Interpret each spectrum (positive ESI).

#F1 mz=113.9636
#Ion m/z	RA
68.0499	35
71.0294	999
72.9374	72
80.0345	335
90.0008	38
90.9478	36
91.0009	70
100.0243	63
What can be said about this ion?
Probably not a sample metabolite as such: iron adduct ion, FeC2H4NO+. A better scan would help confirm this. RT = 6.7 min

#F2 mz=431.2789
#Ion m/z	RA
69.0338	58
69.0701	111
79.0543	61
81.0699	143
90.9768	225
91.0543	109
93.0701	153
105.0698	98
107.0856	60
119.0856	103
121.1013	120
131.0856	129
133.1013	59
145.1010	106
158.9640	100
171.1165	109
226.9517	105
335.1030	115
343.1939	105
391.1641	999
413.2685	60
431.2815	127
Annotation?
The ion is C26H39O5+. A better scan would help confirm this. Some main peaks are unassigned, so the spectrum may be mixed. RT = 6.7 min

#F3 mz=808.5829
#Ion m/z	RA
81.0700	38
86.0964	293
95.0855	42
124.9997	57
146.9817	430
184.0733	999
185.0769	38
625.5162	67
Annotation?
Tentative composition C44H84NNaO8P+. RT = 6.7 min.
Peak formulas, by exact mass: 146.9817 = C2H5NaO4P+ | 95.0855 = C7H11+ | 86.0964 = C5H12N+

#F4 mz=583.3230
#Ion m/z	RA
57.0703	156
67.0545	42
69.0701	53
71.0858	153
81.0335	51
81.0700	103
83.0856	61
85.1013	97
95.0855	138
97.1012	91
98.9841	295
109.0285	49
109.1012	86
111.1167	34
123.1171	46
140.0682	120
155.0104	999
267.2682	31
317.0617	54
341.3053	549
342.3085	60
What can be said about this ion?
Probably LPI 18:0, C27H53O12P, as [M+H-H2O]+. RT = 6.7 min.
Peak formulas, by exact mass: 341.3053 = C21H41O3+ | 155.0104 = C3H8O5P+ | 123.1171 = C9H15+ | 109.1012 = C8H13+ | 109.0285 = C6H5O2+ | 98.9841 = H4O4P+ | 97.1012 = C7H13+ | 95.0855 = C7H11+ | 85.1013 = C6H13+ | 83.0856 = C6H11+ | 81.0700 = C6H9+ | 81.0335 = C5H5O+ | 71.0858 = C5H11+ | 69.0701 = C5H9+ | 67.0545 = C5H7+ | 57.0703 = C4H9+

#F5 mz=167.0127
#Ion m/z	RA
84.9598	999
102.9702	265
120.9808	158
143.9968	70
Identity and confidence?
Likely inorganic or metal-containing ion. RT = 6.7 min

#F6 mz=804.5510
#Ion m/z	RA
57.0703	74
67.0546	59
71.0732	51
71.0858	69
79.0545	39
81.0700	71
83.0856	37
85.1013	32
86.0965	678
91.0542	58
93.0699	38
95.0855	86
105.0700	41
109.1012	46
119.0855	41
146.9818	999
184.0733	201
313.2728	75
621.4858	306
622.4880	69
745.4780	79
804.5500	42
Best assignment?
Tentatively the lipid PC 36:4 (C44H80NO8P, [M+Na]+). RT = 6.7 min.
Peak formulas, by exact mass: 804.5500 = precursor | 745.4780 = C41H71NaO8P+ (loss of C3H9N) | 313.2728 = C19H37O3+ | 146.9818 = C2H5NaO4P+ | 119.0855 = C9H11+ | 109.1012 = C8H13+ | 105.0700 = C8H9+ | 95.0855 = C7H11+ | 91.0542 = C7H7+ | 86.0965 = C5H12N+ | 81.0700 = C6H9+ | 71.0858 = C5H11+ | 67.0546 = C5H7+ | 57.0703 = C4H9+

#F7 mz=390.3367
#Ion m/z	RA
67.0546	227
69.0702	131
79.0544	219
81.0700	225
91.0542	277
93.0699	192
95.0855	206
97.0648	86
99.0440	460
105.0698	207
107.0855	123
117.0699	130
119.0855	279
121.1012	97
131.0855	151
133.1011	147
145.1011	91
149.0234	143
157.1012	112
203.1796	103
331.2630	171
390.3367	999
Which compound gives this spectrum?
Probably FA 20:4 ester of choline, C25H44NO2, as [M]+. RT = 6.7 min.
Peak formulas, by exact mass: 390.3367 = precursor | 331.2630 = C22H35O2+ (loss of C3H9N) | 203.1796 = C15H23+ (loss of C10H21NO2) | 157.1012 = C12H13+ | 145.1011 = C11H13+ | 133.1011 = C10H13+ | 131.0855 = C10H11+ | 121.1012 = C9H13+ | 119.0855 = C9H11+ | 117.0699 = C9H9+ | 107.0855 = C8H11+ | 105.0698 = C8H9+ | 99.0440 = C5H7O2+ | 97.0648 = C6H9O+ | 95.0855 = C7H11+ | 93.0699 = C7H9+ | 91.0542 = C7H7+ | 81.0700 = C6H9+ | 79.0544 = C6H7+ | 69.0702 = C5H9+ | 67.0546 = C5H7+

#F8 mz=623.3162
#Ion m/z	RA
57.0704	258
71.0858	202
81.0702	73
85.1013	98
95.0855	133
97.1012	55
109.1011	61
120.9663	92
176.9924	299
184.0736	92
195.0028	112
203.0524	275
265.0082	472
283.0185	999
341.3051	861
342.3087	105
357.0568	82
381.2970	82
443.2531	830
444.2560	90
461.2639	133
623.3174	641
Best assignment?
Probably LPI 18:0, C27H53O12P, as [M+Na]+. RT = 6.7 min.
Peak formulas, by exact mass: 623.3174 = precursor | 461.2639 = C21H43NaO7P+ (loss of C6H10O5) | 443.2531 = C21H41NaO6P+ (loss of C6H12O6) | 381.2970 = C21H42NaO4+ | 341.3051 = C21H41O3+ | 283.0185 = C6H13NaO9P+ | 265.0082 = C6H11NaO8P+ | 203.0524 = C6H12NaO6+ | 195.0028 = C3H9NaO6P+ | 176.9924 = C3H7NaO5P+ | 109.1011 = C8H13+ | 97.1012 = C7H13+ | 95.0855 = C7H11+ | 85.1013 = C6H13+ | 81.0702 = C6H9+ | 71.0858 = C5H11+ | 57.0704 = C4H9+
